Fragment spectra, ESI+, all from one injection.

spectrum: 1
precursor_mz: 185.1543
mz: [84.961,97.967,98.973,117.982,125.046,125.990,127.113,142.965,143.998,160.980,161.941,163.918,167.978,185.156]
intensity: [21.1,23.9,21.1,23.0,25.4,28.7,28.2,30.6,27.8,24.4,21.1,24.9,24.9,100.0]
Tentative composition C11H21O2+. Some main peaks are unassigned, so the spectrum may be mixed. Eluted at 58 s.

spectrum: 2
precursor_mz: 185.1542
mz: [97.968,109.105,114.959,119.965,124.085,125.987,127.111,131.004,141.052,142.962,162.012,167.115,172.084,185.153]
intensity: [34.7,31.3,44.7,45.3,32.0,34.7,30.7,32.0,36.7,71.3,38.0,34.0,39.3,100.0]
Tentative composition C11H21O2+. Some main peaks are unassigned, so the spectrum may be mixed. Eluted at 61 s.

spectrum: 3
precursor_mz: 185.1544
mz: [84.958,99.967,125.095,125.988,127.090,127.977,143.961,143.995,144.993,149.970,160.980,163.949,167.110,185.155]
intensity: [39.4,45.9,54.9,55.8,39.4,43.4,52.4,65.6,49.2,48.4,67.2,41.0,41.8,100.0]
Tentative composition C11H21O2+. Some main peaks are unassigned, so the spectrum may be mixed. Eluted at 68 s.

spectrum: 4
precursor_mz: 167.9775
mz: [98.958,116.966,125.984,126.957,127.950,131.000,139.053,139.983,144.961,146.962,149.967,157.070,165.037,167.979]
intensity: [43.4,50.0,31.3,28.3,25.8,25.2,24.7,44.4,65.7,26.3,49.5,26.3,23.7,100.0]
Neutral losses: H2O to 149.967, CO to 139.983. No confident formula. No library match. Eluted at 83 s.

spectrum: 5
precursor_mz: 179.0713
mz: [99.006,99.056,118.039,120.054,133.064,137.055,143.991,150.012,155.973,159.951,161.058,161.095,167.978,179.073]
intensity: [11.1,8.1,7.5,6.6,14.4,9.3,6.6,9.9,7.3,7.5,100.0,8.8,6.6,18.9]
Ion C10H11O3+, likely [M+H]+ of C10H10O3; structure open. Eluted at 87 s.

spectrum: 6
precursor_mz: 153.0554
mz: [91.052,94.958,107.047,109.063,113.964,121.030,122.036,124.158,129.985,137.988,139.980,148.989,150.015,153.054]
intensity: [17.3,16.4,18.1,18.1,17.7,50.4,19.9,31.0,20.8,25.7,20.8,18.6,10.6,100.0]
Ion C8H9O3+, likely [M+H]+ of C8H8O3; structure open. Eluted at 92 s.

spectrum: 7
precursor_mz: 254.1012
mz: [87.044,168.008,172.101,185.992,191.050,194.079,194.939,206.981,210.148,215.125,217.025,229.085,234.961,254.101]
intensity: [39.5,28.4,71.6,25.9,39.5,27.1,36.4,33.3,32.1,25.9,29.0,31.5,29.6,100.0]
Tentative composition C10H17NNaO5+. Another ion of the same compound would help confirm this. Some main peaks are unassigned, so the spectrum may be mixed. Eluted at 114 s.

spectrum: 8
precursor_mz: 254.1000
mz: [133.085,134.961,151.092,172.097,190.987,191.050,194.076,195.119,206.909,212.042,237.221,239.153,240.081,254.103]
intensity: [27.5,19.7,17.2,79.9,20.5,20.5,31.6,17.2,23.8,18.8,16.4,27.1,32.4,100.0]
Tentative composition C10H17NNaO5+. Another ion of the same compound would help confirm this. Some main peaks are unassigned, so the spectrum may be mixed. Eluted at 118 s.

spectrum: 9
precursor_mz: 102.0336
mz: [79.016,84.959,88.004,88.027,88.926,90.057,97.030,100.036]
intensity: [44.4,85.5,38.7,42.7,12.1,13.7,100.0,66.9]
No confident formula. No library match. Eluted at 124 s.

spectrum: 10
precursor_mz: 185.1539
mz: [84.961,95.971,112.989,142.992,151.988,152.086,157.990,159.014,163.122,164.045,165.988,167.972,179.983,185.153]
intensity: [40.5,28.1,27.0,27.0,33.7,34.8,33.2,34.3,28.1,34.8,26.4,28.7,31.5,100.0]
Tentative composition C11H21O2+. Some main peaks are unassigned, so the spectrum may be mixed. Eluted at 131 s.

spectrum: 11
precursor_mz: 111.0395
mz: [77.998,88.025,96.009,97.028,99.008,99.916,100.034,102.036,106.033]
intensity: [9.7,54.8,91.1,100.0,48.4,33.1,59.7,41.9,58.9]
No confident formula. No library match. Eluted at 135 s.

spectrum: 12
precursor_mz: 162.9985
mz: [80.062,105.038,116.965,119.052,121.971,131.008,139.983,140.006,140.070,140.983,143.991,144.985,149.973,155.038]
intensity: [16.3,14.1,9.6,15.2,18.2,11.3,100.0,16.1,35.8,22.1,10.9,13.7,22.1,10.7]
Likely inorganic or metal-containing ion. This scan alone may not settle the call. Eluted at 136 s.

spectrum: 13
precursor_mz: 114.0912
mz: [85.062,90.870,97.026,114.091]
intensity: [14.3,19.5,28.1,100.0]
Tentative composition C6H12NO+. Eluted at 141 s.

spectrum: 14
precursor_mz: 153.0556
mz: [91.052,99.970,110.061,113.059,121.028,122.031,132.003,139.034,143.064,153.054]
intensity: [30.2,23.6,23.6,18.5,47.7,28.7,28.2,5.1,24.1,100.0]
Tentative composition C8H9O3+. Eluted at 143 s.

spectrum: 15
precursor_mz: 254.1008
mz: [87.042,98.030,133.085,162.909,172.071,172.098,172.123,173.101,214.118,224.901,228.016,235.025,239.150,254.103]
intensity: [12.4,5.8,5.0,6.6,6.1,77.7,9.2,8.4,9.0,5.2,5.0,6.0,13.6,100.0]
ion: [null,null,null,null,null,"C8H14NO3+",null,null,null,null,null,null,null,"C10H17NNaO5+ (precursor)"]
Tentative composition C10H17NNaO5+. Eluted at 154 s.
Structure candidates for C10H17NO5 [M+Na]+, most likely first: 2-[acetyl(2-acetyloxyethyl)amino]ethyl acetate, CC(=O)OCCN(CCOC(C)=O)C(C)=O, p=38%; other, p=62%

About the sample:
Source: Pan troglodytes
Acquired on: maXis
Preparation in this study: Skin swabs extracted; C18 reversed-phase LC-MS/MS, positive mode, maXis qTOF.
This injection: material: skin swab; method: C18 reversed-phase, positive mode, maXis
Project: Skin of the Hadza - C18-LC-MS/MS Positive Polarity
Tags: food, honey, plants, environment
